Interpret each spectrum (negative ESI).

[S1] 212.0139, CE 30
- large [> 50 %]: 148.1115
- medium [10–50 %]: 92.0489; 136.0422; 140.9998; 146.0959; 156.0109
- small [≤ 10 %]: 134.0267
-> No confident match or formula. The spectrum may be mixed. It comes off at 5.9 min.

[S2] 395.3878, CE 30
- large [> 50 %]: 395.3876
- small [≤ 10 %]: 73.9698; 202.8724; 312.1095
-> Best ion formula, uncertain: C26H51O2-. It comes off at 5.9 min.

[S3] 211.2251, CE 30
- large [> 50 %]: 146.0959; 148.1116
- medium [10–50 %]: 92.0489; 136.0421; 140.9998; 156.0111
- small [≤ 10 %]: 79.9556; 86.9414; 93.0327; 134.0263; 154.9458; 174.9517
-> Not annotated. The spectrum may be mixed. It comes off at 5.9 min.

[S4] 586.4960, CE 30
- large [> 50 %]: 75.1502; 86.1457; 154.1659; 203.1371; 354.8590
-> Ion formula C35H69ClNO3-; adduct and structure open. Another ion of the same compound would help confirm this. Much of the strong signal is not assigned to this ion. It comes off at 6.0 min.

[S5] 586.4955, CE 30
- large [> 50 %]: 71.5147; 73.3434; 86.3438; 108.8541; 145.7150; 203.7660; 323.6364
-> Ion formula C35H69ClNO3-; adduct and structure open. Another ion of the same compound would help confirm this. Much of the strong signal is not assigned to this ion. It comes off at 6.0 min.

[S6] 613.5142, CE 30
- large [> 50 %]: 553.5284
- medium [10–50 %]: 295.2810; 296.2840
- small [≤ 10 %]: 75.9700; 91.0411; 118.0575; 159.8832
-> Candidate ion formulas, none certain: C35H69N2O6- 0.09. It comes off at 6.0 min.

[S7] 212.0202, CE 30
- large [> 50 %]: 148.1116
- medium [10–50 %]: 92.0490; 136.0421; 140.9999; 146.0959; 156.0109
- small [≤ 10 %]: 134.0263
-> Unassigned. The spectrum may be mixed. It comes off at 6.1 min.

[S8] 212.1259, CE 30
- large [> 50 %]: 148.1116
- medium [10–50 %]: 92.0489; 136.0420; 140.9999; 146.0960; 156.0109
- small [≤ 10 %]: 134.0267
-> Unknown. The spectrum may be mixed. It comes off at 6.1 min.

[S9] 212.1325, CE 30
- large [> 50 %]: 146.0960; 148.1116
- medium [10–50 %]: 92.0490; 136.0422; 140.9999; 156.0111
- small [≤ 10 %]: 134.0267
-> No confident match or formula. The spectrum may be mixed. It comes off at 6.1 min.

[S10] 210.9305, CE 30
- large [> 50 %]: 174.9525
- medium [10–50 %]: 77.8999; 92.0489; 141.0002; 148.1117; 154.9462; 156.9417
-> Likely inorganic or metal-containing ion. It comes off at 6.2 min.

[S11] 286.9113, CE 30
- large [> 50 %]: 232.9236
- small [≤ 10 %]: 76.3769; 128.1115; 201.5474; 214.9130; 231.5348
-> Likely inorganic or metal-containing ion. This scan alone may not settle the call. It comes off at 6.2 min.

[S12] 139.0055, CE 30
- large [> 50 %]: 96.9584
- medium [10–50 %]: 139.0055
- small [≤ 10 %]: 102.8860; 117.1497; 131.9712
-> Likely inorganic or metal-containing ion. It comes off at 6.3 min.

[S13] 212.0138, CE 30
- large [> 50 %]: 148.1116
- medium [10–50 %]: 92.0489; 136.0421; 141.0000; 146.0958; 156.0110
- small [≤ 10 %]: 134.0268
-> No annotation. The spectrum may be mixed. It comes off at 6.3 min.

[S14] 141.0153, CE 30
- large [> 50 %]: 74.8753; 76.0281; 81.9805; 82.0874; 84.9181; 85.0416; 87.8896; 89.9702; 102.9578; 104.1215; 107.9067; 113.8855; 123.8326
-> Likely inorganic or metal-containing ion. It comes off at 6.3 min.

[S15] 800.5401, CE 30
- large [> 50 %]: 269.2479 [C17H33O2-]
- medium [10–50 %]: 718.5352 [C39H77NO8P- loss of C4H2O2]
- small [≤ 10 %]: 140.0102; 196.0348; 197.1747; 197.1969; 234.2234; 364.2080; 383.2509; 409.7347; 466.2931; 493.1440
-> Best ion formula, uncertain: C43H79NO10P-. This scan alone may not settle the call. It comes off at 6.3 min.

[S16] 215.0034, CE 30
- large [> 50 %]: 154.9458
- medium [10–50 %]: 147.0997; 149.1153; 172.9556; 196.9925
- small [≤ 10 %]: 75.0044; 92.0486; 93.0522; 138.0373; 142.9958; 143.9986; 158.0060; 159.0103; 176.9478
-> No confident match or formula. The spectrum may be mixed. It comes off at 6.3 min.

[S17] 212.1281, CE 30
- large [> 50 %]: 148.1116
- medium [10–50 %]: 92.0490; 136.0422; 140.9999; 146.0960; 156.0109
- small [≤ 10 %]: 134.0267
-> Precursor loses CH2O2 + H2O to 148.1116. The spectrum may be mixed. It comes off at 6.4 min.

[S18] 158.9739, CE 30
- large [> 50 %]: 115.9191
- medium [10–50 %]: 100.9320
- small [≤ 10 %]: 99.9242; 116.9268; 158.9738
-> Likely inorganic or metal-containing ion. It comes off at 6.4 min.

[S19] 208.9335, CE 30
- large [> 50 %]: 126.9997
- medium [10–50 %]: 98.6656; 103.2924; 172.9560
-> Likely inorganic or metal-containing ion. This scan alone may not settle the call. It comes off at 6.4 min.

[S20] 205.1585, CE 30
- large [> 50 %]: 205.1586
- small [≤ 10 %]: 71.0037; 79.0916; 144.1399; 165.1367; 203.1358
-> Best ion formula, uncertain: C14H21O-. It comes off at 6.4 min.

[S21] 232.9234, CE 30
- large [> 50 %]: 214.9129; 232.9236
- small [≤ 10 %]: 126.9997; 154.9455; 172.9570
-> Likely inorganic or metal-containing ion. It comes off at 6.5 min.

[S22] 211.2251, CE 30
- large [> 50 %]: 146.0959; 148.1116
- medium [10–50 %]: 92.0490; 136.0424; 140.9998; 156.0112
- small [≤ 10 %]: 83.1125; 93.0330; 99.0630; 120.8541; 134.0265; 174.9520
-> Not annotated. It comes off at 6.5 min.

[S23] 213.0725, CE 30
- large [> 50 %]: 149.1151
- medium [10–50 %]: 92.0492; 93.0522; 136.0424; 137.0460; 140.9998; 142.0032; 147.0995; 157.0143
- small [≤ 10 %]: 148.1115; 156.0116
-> No annotation. It comes off at 6.6 min.

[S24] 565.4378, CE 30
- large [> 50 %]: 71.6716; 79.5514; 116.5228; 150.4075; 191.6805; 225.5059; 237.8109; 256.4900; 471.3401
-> Best ion formula, uncertain: C35H62ClO3-. Another ion of the same compound would help confirm this. Much of the strong signal is not assigned to this ion. It comes off at 6.8 min.

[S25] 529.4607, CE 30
- large [> 50 %]: 529.4607 [C35H61O3- precursor]
- small [≤ 10 %]: 132.3609; 267.2679 [C18H35O-]
-> Tentatively Irganox 1076, CCCCCCCCCCCCCCCCCCOC(=O)CCc1cc(C(C)(C)C)c(O)c(C(C)(C)C)c1 or a related isomer (C35H62O3, [M-H]-). Class: Fatty Acyls. This scan alone may not settle the call. It comes off at 6.9 min.
Candidates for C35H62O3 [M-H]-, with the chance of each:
0.27 Irganox 1076, CCCCCCCCCCCCCCCCCCOC(=O)CCc1cc(C(C)(C)C)c(O)c(C(C)(C)C)c1
0.06 octadecyl 3-(2,3-ditert-butyl-4-hydroxyphenyl)propanoate, CCCCCCCCCCCCCCCCCCOC(=O)CCc1ccc(O)c(C(C)(C)C)c1C(C)(C)C
0.05 octadecyl 3-(2,6-ditert-butyl-4-hydroxyphenyl)propanoate, CCCCCCCCCCCCCCCCCCOC(=O)CCc1c(C(C)(C)C)cc(O)cc1C(C)(C)C
0.03 CCCCCCCCCCCC(CCCCCC)OC(=O)CCc1cc(C(C)(C)C)c(O)c(C(C)(C)C)c1
0.03 octadecyl 3-(2,5-ditert-butyl-4-hydroxyphenyl)propanoate, CCCCCCCCCCCCCCCCCCOC(=O)CCc1cc(C(C)(C)C)c(O)cc1C(C)(C)C
0.56 none of these

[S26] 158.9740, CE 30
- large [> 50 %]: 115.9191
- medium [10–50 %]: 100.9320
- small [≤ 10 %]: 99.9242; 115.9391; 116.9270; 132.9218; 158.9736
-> Likely inorganic or metal-containing ion. It comes off at 6.9 min.

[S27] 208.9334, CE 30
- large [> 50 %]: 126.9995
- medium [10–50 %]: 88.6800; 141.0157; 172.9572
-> Reads as magnesium adduct ion (MgC3H2O7Cl-). It comes off at 6.9 min.

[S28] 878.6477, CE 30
- large [> 50 %]: 842.6638 [C48H92NO10- loss of HCl]
- medium [10–50 %]: 71.0122; 89.0216; 203.1408; 281.2670; 324.3505; 328.2682; 438.3946 [C27H52NO3-]; 551.4803; 775.2148
-> Ion C48H93ClNO10-, likely [M+Cl]- of C48H93NO10; structure open. This scan alone may not settle the call. It comes off at 6.9 min.

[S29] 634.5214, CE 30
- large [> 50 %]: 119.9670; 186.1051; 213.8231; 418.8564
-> Likely inorganic or metal-containing ion. It comes off at 7.0 min.

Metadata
Source: Homo sapiens
Mass spectrometer: Thermo Q Exactive Plus Orbitrap
Sample metadata: time: time point 6; method: CSH, negative mode; material: jejunum lumen supernatant; factor: Time point 6
Title: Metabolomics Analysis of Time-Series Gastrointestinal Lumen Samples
